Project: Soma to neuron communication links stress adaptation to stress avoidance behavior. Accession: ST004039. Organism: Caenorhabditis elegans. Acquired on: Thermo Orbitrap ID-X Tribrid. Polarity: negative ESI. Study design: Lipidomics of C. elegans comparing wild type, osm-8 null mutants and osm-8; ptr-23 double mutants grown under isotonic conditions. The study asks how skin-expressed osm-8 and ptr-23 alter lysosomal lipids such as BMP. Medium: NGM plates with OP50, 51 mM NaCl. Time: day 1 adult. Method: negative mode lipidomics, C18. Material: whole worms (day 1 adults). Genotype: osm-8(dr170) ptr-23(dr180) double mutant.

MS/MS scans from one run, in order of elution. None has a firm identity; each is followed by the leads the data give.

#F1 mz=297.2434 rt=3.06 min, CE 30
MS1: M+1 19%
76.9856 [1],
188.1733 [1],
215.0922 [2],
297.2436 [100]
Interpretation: Best ion formula, uncertain: C18H33O3-.

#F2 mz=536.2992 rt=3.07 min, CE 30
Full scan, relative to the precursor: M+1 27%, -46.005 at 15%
61.9883 [14],
145.9266 [8],
257.3151 [7],
281.2485 [100] <C18H33O2->,
303.2694 [9] <C21H35O->,
326.6772 [8],
536.3004 [19] <C25H47NO9P- (precursor)>
Interpretation: Best ion formula, uncertain: C25H47NO9P-. Confidence 0.55.

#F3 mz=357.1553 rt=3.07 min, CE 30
59.0138 [100] <C2H3O2->,
87.0089 [7] <C3H3O3->,
114.4246 [5]
Interpretation: The ion is C17H25O8-. Confidence 0.90. The spectrum may be mixed.
